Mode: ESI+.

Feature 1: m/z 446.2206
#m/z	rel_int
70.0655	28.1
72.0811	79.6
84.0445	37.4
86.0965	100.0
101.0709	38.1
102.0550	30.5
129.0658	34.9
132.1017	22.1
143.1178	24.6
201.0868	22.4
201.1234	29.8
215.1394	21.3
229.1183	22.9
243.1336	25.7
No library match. Formula: undetermined. Fragments with one fitting formula: 129.0658 C5H9N2O2+, 102.0550 C4H8NO2+, 101.0709 C4H9N2O+, 86.0965 C5H12N+, 84.0445 C4H6NO+, 72.0811 C4H10N+, 70.0655 C4H8N+. Commonly read as 86.0965 (leucine or isoleucine immonium), 84.0445 (glutamate or glutamine fragment), 70.0655 (proline immonium), though other structures fit. Elutes at 64 s.

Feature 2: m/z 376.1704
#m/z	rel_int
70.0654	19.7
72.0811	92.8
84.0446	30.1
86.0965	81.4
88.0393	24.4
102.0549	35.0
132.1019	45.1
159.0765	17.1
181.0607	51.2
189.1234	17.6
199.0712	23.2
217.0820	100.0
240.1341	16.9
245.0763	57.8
Ion C15H26N3O8+, likely [M+H]+ of C15H25N3O8; structure open. Class: Polypeptides. Estimated probability 0.93. Elutes at 65 s.
Peaks: 245.0763: C9H13N2O6+; 240.1341: C11H18N3O3+; 217.0820: C8H13N2O5+; 199.0712: C8H11N2O4+; 189.1234: C8H17N2O3+; 181.0607: C8H9N2O3+; 159.0765: C6H11N2O3+; 132.1019: C6H14NO2+; 102.0549: C4H8NO2+; 88.0393: C3H6NO2+; 86.0965: C5H12N+; 84.0446: C4H6NO+; 72.0811: C4H10N+; 70.0654: C4H8N+
Chance of each structure for C15H25N3O8 [M+H]+: Asp-Glu-Ile, CCC(C)C(NC(=O)C(CCC(=O)O)NC(=O)C(N)CC(=O)O)C(=O)O (12%); Asp-Glu-Leu, CC(C)CC(NC(=O)C(CCC(=O)O)NC(=O)C(N)CC(=O)O)C(=O)O (10%); Glu-Asp-Leu, CC(C)CC(NC(=O)C(CC(=O)O)NC(=O)C(N)CCC(=O)O)C(=O)O (3%); not listed (75%)

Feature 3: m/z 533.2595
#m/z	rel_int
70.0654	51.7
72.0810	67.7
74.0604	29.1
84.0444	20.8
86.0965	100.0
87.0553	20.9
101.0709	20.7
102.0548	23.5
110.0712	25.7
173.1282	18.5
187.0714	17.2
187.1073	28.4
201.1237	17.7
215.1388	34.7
[2M+H]+ of C13H18N2O4; a weak lead is H-Thr-Phe-OH, CC(O)C(N)C(=O)NC(Cc1ccccc1)C(=O)O or something close to it. This ion alone may not settle the call. Estimated probability 0.61. Elutes at 66 s.
Peaks: 215.1388: C10H19N2O3+; 201.1237: C9H17N2O3+; 187.1073: C8H15N2O3+; 187.0714: C7H11N2O4+; 173.1282: C8H17N2O2+; 110.0712: C5H8N3+; 102.0548: C4H8NO2+; 101.0709: C4H9N2O+; 87.0553: C3H7N2O+; 86.0965: C5H12N+; 84.0444: C4H6NO+; 74.0604: C3H8NO+; 72.0810: C4H10N+; 70.0654: C4H8N+

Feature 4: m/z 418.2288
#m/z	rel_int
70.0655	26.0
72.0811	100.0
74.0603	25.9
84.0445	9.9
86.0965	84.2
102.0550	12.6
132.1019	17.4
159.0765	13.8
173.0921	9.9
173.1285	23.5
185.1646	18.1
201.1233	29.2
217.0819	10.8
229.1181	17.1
Tentative composition C17H32N5O7+. This scan alone may not settle the call. Estimated probability 0.55. Elutes at 68 s.
Peaks: 229.1181: C10H17N2O4+; 217.0819: C8H13N2O5+; 201.1233: C9H17N2O3+; 185.1646: C10H21N2O+; 173.1285: C8H17N2O2+; 173.0921: C7H13N2O3+; 159.0765: C6H11N2O3+; 132.1019: C6H14NO2+; 102.0550: C4H8NO2+; 86.0965: C5H12N+; 84.0445: C4H6NO+; 74.0603: C3H8NO+; 72.0811: C4H10N+; 70.0655: C4H8N+

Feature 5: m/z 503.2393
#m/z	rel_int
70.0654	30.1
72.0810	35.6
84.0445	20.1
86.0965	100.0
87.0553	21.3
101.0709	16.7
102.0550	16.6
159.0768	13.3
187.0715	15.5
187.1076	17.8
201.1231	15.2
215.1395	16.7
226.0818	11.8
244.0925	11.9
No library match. Formula: undetermined. Fragments with one fitting formula: 102.0550 C4H8NO2+, 101.0709 C4H9N2O+, 87.0553 C3H7N2O+, 86.0965 C5H12N+, 84.0445 C4H6NO+, 72.0810 C4H10N+, 70.0654 C4H8N+. Commonly read as 86.0965 (leucine or isoleucine immonium), 84.0445 (glutamate or glutamine fragment), 70.0654 (proline immonium), though other structures fit. Elutes at 67 s.

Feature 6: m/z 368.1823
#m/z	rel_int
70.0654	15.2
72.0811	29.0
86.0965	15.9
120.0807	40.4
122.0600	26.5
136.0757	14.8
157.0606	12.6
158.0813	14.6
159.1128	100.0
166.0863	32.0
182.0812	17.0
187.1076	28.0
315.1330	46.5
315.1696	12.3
[M+H]+ of C17H25N3O6; a weak lead is Ser-Val-Tyr, CC(C)C(NC(=O)C(N)CO)C(=O)NC(Cc1ccc(O)cc1)C(=O)O or something close to it. This scan alone may not settle the call. Estimated probability 0.51. Elutes at 67 s.
Peaks: 315.1696: C15H25NO6+•; 315.1330: C17H19N2O4+; 187.1076: C8H15N2O3+; 182.0812: C9H12NO3+; 166.0863: C9H12NO2+; 159.1128: C7H15N2O2+; 158.0813: C7H12NO3+; 157.0606: C6H9N2O3+; 136.0757: C8H10NO+; 122.0600: C7H8NO+; 86.0965: C5H12N+; 72.0811: C4H10N+; 70.0654: C4H8N+
Chance of each structure for C17H25N3O6 [M+H]+: Ser-Val-Tyr, CC(C)C(NC(=O)C(N)CO)C(=O)NC(Cc1ccc(O)cc1)C(=O)O (23%); Val-Ser-Tyr, CC(C)C(N)C(=O)NC(CO)C(=O)NC(Cc1ccc(O)cc1)C(=O)O (4%); not listed (73%)

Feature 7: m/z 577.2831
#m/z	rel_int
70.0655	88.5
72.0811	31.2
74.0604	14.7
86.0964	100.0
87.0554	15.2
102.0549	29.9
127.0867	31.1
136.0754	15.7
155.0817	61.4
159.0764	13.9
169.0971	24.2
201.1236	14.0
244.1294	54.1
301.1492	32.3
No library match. Formula: undetermined. Fragments with one fitting formula: 159.0764 C6H11N2O3+, 102.0549 C4H8NO2+, 87.0554 C3H7N2O+, 86.0964 C5H12N+, 74.0604 C3H8NO+, 72.0811 C4H10N+, 70.0655 C4H8N+. Commonly read as 86.0964 (leucine or isoleucine immonium), 70.0655 (proline immonium), though other structures fit. Elutes at 69 s.

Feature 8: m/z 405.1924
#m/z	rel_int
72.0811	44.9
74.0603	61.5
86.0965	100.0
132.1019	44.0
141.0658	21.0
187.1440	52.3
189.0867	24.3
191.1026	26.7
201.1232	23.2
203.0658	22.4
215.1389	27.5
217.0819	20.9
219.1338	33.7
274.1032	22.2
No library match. Formula: undetermined. Fragments with one fitting formula: 141.0658 C6H9N2O2+, 86.0965 C5H12N+, 74.0603 C3H8NO+, 72.0811 C4H10N+. Commonly read as 86.0965 (leucine or isoleucine immonium), though other structures fit. Elutes at 67 s.

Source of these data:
Sample origin: Mus musculus
MS platform: Q Exactive
Material: feces
Method: C18 UHPLC, Q Exactive, positive mode
Strain: C57BL/6N
Data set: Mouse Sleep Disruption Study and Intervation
Tags: Sleep Disruption
